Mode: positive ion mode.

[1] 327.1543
strong (>30%): 222.112 [C12H16NO3+] 224.128 [C12H18NO3+] 250.107 [C13H16NO4+ loss of C2H7NO2] 267.134 [C13H19N2O4+ loss of C2H4O2] 274.107 [C15H16NO4+ loss of 2 H2O + NH3] 292.117 [C15H18NO5+ loss of H2O + NH3]
medium (5-30%): 70.065 [C4H8N+] 84.081 [C5H10N+] 86.097 [C5H12N+] 164.070 [C9H10NO2+] 165.074 178.123 [C11H16NO+] 249.123 [C13H17N2O3+ loss of C2H6O3] 251.110 264.123 [C14H18NO4+ loss of CH5NO2] 268.137 275.110 293.121
Tentative composition C15H23N2O6+. Estimated probability 0.52. RT = 138 s

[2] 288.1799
strong (>30%): 81.070 [C6H9+] 84.081 95.086 [C7H11+] 133.101 193.122 [C12H17O2+ loss of C2H9NO3] 233.154 251.164
medium (5-30%): 70.065 86.096 93.070 [C7H9+] 105.070 [C8H9+] 107.085 [C8H11+] 109.101 [C8H13+] 147.117 [C11H15+] 175.112 [C12H15O+] 211.133 [C12H19O3+ loss of C2H7NO2] 252.168 269.173
Tentative composition C14H26NO5+. Estimated probability 0.78. RT = 136 s

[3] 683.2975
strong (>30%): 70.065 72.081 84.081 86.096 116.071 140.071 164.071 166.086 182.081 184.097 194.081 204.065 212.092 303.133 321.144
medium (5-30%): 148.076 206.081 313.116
By mass alone: 140.071 C7H10NO2+, 116.071 C5H10NO2+, 86.096 C5H12N+, 84.081 C5H10N+, 72.081 C4H10N+, 70.065 C4H8N+. Formula candidates: C27H47N4O16+ 0.31. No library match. RT = 139 s

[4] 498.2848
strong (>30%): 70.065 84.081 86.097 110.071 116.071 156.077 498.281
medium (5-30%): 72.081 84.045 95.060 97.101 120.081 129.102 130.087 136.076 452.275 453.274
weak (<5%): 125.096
By mass alone: 136.076 C8H10NO+, 130.087 C6H12NO2+, 129.102 C6H13N2O+, 125.096 C8H13O+, 120.081 C8H10N+, 116.071 C5H10NO2+, 110.071 C5H8N3+, 97.101 C7H13+, 95.060 C5H7N2+, 86.097 C5H12N+, 84.081 C5H10N+, 84.045 C4H6NO+, 72.081 C4H10N+, 70.065 C4H8N+. No formula scored well. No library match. RT = 138 s

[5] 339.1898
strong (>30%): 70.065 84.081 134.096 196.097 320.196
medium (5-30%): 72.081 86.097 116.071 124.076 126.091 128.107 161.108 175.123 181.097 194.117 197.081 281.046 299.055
By mass alone: 161.108 C10H13N2+, 134.096 C9H12N+, 124.076 C7H10NO+, 116.071 C5H10NO2+, 86.097 C5H12N+, 84.081 C5H10N+, 72.081 C4H10N+, 70.065 C4H8N+. No formula scored well. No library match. RT = 138 s

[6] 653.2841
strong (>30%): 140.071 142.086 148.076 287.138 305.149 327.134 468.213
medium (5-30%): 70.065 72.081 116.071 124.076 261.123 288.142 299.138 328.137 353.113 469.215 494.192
By mass alone: 142.086 C7H12NO2+, 124.076 C7H10NO+, 116.071 C5H10NO2+, 72.081 C4H10N+, 70.065 C4H8N+. Formula candidates: C36H40F3N2O6+ 0.34. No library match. RT = 139 s

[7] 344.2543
strong (>30%): 72.081 [C4H10N+] 86.097 [C5H12N+] 185.165 [C10H21N2O+]
medium (5-30%): 70.065 [C4H8N+] 87.100 186.168 213.160 [C11H21N2O2+] 245.186 [C12H25N2O3+ loss of C5H9NO]
weak (<5%): 69.070 84.081 [C5H10N+] 116.070 132.102 199.180 214.163
[M+H]+ of C17H33N3O4; a weak lead is Val-Leu-Ile, CCC(C)C(NC(=O)C(CC(C)C)NC(=O)C(N)C(C)C)C(=O)O or something close to it. Likely class: Polypeptides. Estimated probability 0.52. RT = 137 s.
Chance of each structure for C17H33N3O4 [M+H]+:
0.06 Val-Ile-Ile, CCC(C)C(NC(=O)C(NC(=O)C(N)C(C)C)C(C)CC)C(=O)O
0.04 Val-Ile-Leu, CCC(C)C(NC(=O)C(N)C(C)C)C(=O)NC(CC(C)C)C(=O)O
0.03 Val-Leu-Ile, CCC(C)C(NC(=O)C(CC(C)C)NC(=O)C(N)C(C)C)C(=O)O
0.87 none of these

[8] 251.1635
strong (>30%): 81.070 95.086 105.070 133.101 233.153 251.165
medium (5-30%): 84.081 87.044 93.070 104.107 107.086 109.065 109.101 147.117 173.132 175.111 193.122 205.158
Neutral losses: H2O to 233.153, CH2O2 to 205.158. By mass alone: 173.132 C13H17+, 147.117 C11H15+, 109.101 C8H13+, 109.065 C7H9O+, 107.086 C8H11+, 105.070 C8H9+, 104.107 C5H14NO+, 95.086 C7H11+, 93.070 C7H9+, 87.044 C4H7O2+, 84.081 C5H10N+, 81.070 C6H9+. No formula scored well. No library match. RT = 136 s

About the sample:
Species: Mus musculus
Mass spectrometer: Q Exactive
Study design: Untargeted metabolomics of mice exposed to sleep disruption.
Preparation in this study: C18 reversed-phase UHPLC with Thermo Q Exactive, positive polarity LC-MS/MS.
Treatment: sleep disruption (group not specified)
Strain: C57BL/6N
Method: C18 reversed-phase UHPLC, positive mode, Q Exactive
Data set: ONR MouseStudy
Tags: Sleep disruption
